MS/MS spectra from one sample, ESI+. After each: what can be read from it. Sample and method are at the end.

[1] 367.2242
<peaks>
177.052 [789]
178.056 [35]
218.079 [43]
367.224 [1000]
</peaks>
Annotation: Ion formula probably C22H32NaO3+. Class: Prenol lipids. Estimated probability 0.81. tR 7.4 min.
Chance of each structure for C22H32O3 [M+Na]+: Tricycloalternarene 4a, COC1CCC(=O)C2=C1OC1(C)CC=C(C(C)CCC=C(C)C)C1C2, p=19%; Tricycloalternarene 4b, COC1CCC2=C(CC3C(C(C)CCC=C(C)C)=CCC3(C)O2)C1=O, p=16%; something else, p=65%
Annotated peaks: 177.052: C8H10NaO3+; 367.224: precursor

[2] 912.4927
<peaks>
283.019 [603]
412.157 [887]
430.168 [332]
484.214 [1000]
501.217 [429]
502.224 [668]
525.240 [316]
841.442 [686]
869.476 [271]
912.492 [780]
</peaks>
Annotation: Not annotated. tR 7.4 min.

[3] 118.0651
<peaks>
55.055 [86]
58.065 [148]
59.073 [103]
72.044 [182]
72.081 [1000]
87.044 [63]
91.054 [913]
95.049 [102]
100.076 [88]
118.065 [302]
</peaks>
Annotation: Ion formula probably C8H8N+. tR 7.4 min.

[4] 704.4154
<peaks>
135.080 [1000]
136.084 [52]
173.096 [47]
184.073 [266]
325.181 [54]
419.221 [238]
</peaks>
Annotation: Likely CCCCOCCOCC(O)COc1ccc(C(C)(C)c2ccc(OCC(O)COc3ccc(C(C)(C)c4ccc(O)cc4)cc3)cc2)cc1 (C42H54O8, [M+NH4]+). Class: Benzene and substituted derivatives. Estimated probability 0.74. tR 7.4 min.
Chance of each structure for C42H54O8 [M+NH4]+: CCCCOCCOCC(O)COc1ccc(C(C)(C)c2ccc(OCC(O)COc3ccc(C(C)(C)c4ccc(O)cc4)cc3)cc2)cc1, p=74%; something else, p=26%
Annotated peaks: 135.080: C9H11O+ (*C(C)(C)c1ccc(O)cc1); 173.096: C12H13O+; 184.073: C9H12O4+•; 325.181: C21H25O3+; 419.221: C27H31O4+

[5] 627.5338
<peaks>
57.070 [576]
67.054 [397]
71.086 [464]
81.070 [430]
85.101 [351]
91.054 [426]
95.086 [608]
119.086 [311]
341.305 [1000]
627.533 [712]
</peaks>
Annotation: Ion formula probably C41H71O4+. Estimated probability 0.51. tR 7.5 min.
Annotated peaks: 57.070: C4H9+; 67.054: C5H7+; 71.086: C5H11+; 81.070: C6H9+; 85.101: C6H13+; 91.054: C7H7+; 95.086: C7H11+; 119.086: C9H11+; 341.305: C21H41O3+; 627.533: precursor

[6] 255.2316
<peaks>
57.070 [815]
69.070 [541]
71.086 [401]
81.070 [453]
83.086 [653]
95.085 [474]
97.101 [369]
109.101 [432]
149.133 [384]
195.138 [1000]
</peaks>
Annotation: The ion is C16H31O2+. Class: Fatty Acyls. Estimated probability 1.00. tR 7.5 min.
Annotated peaks: 57.070: C4H9+; 69.070: C5H9+; 71.086: C5H11+; 81.070: C6H9+; 83.086: C6H11+; 95.085: C7H11+; 97.101: C7H13+; 109.101: C8H13+

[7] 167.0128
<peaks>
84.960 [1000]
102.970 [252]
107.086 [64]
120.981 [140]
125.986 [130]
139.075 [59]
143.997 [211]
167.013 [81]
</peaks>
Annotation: Likely inorganic or metal-containing ion. Estimated probability 0.80. tR 7.5 min.

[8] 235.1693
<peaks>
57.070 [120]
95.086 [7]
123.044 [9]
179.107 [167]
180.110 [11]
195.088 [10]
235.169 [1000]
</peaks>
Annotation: Likely 3,5-Ditert-butyl-4-hydroxybenzaldehyde, CC(C)(C)c1cc(C=O)cc(C(C)(C)C)c1O (C15H22O2, [M+H]+). Estimated probability 0.88. tR 7.5 min.
Chance of each structure for C15H22O2 [M+H]+: 3,5-Ditert-butyl-4-hydroxybenzaldehyde, CC(C)(C)c1cc(C=O)cc(C(C)(C)C)c1O, p=88%; 3,5-Di-tert-butylsalicylaldehyde, CC(C)(C)c1cc(C=O)c(O)c(C(C)(C)C)c1, p=6%; something else, p=6%
Annotated peaks: 57.070: C4H9+ (*C(C)(C)C); 95.086: C7H11+; 123.044: C7H7O2+; 179.107: C11H15O2+ (*c1cc(C=O)cc(C(C)(C)C)c1O); 235.169: precursor

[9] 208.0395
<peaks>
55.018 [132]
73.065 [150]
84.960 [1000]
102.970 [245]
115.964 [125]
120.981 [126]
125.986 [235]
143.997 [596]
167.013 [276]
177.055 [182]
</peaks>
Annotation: Reads as calcium adduct ion (CaC7H10N3O2+). Estimated probability 0.63. tR 7.5 min.

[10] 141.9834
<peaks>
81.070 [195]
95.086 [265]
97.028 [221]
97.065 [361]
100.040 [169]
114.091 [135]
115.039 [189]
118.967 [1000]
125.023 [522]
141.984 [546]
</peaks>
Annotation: Unknown. tR 7.6 min.

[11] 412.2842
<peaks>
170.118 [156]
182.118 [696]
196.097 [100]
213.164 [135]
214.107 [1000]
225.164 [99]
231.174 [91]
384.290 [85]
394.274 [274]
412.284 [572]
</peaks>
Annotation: The ion is C26H38NO3+. Estimated probability 0.99. tR 7.6 min.
Annotated peaks: 170.118: C9H16NO2+; 182.118: C10H16NO2+; 196.097: C10H14NO3+; 213.164: C16H21+; 225.164: C17H21+; 231.174: C16H23O+; 384.290: C25H38NO2+ (loss of CO); 394.274: C26H36NO2+ (loss of H2O); 412.284: precursor

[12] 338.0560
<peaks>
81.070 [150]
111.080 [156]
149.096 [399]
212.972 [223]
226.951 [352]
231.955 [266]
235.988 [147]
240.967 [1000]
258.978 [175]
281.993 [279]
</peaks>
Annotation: Likely inorganic or metal-containing ion. A better scan would help confirm this. Estimated probability 0.78. tR 7.6 min.

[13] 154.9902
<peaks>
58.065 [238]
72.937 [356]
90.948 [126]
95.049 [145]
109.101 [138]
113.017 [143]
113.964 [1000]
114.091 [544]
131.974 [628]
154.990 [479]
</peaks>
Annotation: Reads as iron adduct ion (FeC4H7N2O+). Estimated probability 0.93. tR 7.6 min.

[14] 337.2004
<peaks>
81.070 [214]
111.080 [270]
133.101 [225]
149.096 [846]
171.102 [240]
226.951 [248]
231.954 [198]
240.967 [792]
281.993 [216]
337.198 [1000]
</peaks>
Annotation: Fragments with one fitting formula: 171.102 C9H15O3+, 149.096 C10H13O+, 133.101 C10H13+, 111.080 C7H11O+, 81.070 C6H9+. tR 7.6 min.

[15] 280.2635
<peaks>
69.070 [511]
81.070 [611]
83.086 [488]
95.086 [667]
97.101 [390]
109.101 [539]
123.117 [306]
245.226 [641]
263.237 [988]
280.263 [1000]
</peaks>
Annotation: Tentatively the lipid FA 18:2 amide (C18H33NO, [M+H]+). Estimated probability 0.66. tR 7.6 min.
Annotated peaks: 69.070: C5H9+; 81.070: C6H9+; 83.086: C6H11+; 95.086: C7H11+; 97.101: C7H13+; 109.101: C8H13+; 123.117: C9H15+; 245.226: C18H29+ (loss of H2O + NH3); 263.237: C18H31O+ (loss of NH3); 280.263: precursor

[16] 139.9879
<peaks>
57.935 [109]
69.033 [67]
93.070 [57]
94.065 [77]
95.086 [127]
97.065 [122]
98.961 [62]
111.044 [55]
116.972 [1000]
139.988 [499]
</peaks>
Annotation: No annotation. tR 7.6 min.

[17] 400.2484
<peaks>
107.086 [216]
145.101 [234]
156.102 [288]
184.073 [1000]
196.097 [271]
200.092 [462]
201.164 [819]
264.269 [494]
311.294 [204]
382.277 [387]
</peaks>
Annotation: Tentative formulas, best first: C24H34NO4+, score 0.77. Assuming C24H34NO4+: fragments: 201.164 C15H21+, 200.092 C9H14NO4+, 196.097 C10H14NO3+, 156.102 C8H14NO2+, 145.101 C11H13+, 107.086 C8H11+. tR 7.7 min.

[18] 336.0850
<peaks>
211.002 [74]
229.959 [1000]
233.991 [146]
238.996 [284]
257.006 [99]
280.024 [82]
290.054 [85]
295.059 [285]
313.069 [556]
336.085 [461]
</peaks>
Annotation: Unknown. tR 7.7 min.

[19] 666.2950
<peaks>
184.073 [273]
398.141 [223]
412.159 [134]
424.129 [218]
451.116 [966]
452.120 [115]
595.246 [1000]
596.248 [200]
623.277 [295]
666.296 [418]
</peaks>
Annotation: No confident match or formula. tR 7.8 min.

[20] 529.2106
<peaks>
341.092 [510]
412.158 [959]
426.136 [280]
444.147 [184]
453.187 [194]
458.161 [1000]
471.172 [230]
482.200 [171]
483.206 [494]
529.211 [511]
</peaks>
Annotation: Losses from the precursor: CH2O2 to 483.206. Tentative formulas, best first: C26H33N4O6S+, score 0.11. tR 7.9 min.

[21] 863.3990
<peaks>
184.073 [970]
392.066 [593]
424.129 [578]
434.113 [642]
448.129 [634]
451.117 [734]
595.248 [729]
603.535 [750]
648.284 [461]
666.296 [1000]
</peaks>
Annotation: No annotation. tR 7.9 min.

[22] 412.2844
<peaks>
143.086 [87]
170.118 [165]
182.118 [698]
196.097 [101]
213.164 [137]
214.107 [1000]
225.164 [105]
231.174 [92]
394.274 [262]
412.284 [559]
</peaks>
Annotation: The ion is C26H38NO3+. Class: Prenol lipids. Estimated probability 0.99. tR 8.0 min.
Annotated peaks: 143.086: C11H11+; 170.118: C9H16NO2+; 182.118: C10H16NO2+; 196.097: C10H14NO3+; 213.164: C16H21+; 225.164: C17H21+; 231.174: C16H23O+; 394.274: C26H36NO2+ (loss of H2O); 412.284: precursor

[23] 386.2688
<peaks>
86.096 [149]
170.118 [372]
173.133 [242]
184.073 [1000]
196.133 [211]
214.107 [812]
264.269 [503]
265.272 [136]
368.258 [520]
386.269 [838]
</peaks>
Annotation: Losses from the precursor: H2O to 368.258. Fragments with one fitting formula: 173.133 C13H17+, 170.118 C9H16NO2+, 86.096 C5H12N+. tR 8.0 min.

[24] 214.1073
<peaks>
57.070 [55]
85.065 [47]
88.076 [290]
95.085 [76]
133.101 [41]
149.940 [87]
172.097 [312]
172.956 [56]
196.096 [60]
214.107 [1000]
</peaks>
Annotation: Likely formula C10H15NO4 ([M+H]+, ion C10H16NO4+). Estimated probability 0.80. tR 8.0 min.
Annotated peaks: 57.070: C4H9+; 85.065: C5H9O+; 88.076: C4H10NO+; 95.085: C7H11+; 172.097: C8H14NO3+ (loss of C2H2O); 196.096: C10H14NO3+ (loss of H2O); 214.107: precursor

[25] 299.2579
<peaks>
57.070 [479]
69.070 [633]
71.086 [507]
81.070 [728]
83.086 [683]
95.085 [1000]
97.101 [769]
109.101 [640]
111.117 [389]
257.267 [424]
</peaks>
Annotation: Likely formula C18H34O3 ([M+H]+, ion C18H35O3+). Estimated probability 0.81. tR 8.0 min.
Chance of each structure for C18H34O3 [M+H]+: 9-Oxooctadecanoic acid, CCCCCCCCCC(=O)CCCCCCCC(=O)O, p=46%; 10-Oxooctadecanoic acid, CCCCCCCCC(=O)CCCCCCCCC(=O)O, p=5%; FA 18:1+1O, CCCCCCCCC1OC1CCCCCCCC(=O)O, p=4%; something else, p=45%
Annotated peaks: 57.070: C4H9+; 69.070: C5H9+; 71.086: C5H11+; 81.070: C6H9+; 83.086: C6H11+; 95.085: C7H11+; 97.101: C7H13+; 109.101: C8H13+; 111.117: C8H15+

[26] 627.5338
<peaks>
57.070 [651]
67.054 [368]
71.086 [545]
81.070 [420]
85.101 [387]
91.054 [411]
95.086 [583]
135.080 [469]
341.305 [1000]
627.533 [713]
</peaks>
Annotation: Ion formula probably C41H71O4+. Estimated probability 0.51. tR 8.0 min.
Annotated peaks: 57.070: C4H9+; 67.054: C5H7+; 71.086: C5H11+; 81.070: C6H9+; 85.101: C6H13+; 91.054: C7H7+; 95.086: C7H11+; 135.080: C9H11O+; 341.305: C21H41O3+; 627.533: precursor

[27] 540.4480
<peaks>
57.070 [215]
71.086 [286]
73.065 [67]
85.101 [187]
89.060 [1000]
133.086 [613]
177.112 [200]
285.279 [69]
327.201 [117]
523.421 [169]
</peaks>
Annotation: Tentatively CCCCCCCCCCCCCCOCCOCCOCCOCCOCCOCCOCCO or a related isomer (C28H58O8, [M+NH4]+). Class: Organooxygen compounds. Estimated probability 0.57. tR 8.0 min.
Chance of each structure for C28H58O8 [M+NH4]+: CCCCCCCCCCCCCCOCCOCCOCCOCCOCCOCCOCCO, p=57%; something else, p=43%
Annotated peaks: 57.070: C4H9+; 71.086: C5H11+; 73.065: C4H9O+; 85.101: C6H13+; 285.279: C18H37O2+; 327.201: C14H31O8+; 523.421: C28H59O8+ (loss of NH3)

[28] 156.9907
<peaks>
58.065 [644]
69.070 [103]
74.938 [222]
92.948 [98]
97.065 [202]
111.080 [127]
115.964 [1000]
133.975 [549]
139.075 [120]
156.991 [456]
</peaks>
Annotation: Unknown. tR 8.0 min.

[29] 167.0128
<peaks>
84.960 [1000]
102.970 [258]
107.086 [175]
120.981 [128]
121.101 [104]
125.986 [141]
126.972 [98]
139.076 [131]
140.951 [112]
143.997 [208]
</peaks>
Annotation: Reads as calcium adduct ion (CaC5H7N2O2+). Estimated probability 0.54. tR 8.1 min.

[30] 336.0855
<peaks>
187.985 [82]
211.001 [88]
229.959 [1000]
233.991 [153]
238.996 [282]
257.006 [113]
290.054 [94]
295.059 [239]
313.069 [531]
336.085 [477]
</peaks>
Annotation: No annotation. tR 8.1 min.

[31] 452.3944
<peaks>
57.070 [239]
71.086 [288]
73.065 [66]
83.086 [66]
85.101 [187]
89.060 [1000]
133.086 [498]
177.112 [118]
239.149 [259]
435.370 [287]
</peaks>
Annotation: Tentatively CCCCCCCCCCCCCCOCCOCCOCCOCCOCCO or a related isomer (C24H50O6, [M+NH4]+). Class: Organooxygen compounds. Estimated probability 0.54. tR 8.1 min.
Chance of each structure for C24H50O6 [M+NH4]+: CCCCCCCCCCCCCCOCCOCCOCCOCCOCCO, p=54%; something else, p=46%
Annotated peaks: 57.070: C4H9+; 71.086: C5H11+; 73.065: C4H9O+; 83.086: C6H11+; 85.101: C6H13+; 239.149: C10H23O6+

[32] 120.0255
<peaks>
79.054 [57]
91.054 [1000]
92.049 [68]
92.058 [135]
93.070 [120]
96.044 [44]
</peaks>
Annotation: Not annotated. tR 8.1 min.

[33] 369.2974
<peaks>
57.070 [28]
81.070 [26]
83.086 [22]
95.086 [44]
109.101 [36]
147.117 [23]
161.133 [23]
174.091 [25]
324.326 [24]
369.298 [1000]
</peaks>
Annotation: Ion formula probably C20H42NaO4+. Another ion of the same compound would help confirm this. Estimated probability 0.74. tR 8.1 min.
Annotated peaks: 57.070: C4H9+; 81.070: C6H9+; 83.086: C6H11+; 95.086: C7H11+; 109.101: C8H13+; 147.117: C11H15+; 161.133: C12H17+; 369.298: precursor

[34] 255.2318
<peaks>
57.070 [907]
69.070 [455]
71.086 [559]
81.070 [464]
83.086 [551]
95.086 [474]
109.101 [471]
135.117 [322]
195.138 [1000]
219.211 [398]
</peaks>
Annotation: The ion is C16H31O2+. Class: Fatty Acyls. Estimated probability 1.00. tR 8.1 min.
Annotated peaks: 57.070: C4H9+; 69.070: C5H9+; 71.086: C5H11+; 81.070: C6H9+; 83.086: C6H11+; 95.086: C7H11+; 109.101: C8H13+; 135.117: C10H15+; 219.211: C16H27+ (loss of 2 H2O)

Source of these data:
Instrument: Q Exactive
Preparation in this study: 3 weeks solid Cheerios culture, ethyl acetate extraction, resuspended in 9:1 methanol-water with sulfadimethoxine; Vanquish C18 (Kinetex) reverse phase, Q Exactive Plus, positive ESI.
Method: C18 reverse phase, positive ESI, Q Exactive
Extract: ethyl acetate
Run type: standard
Material: altertoxin II
Study: Chemical and Genetic Fungal Diversity
Keywords: LCMS, ALTERNARIA
Accession: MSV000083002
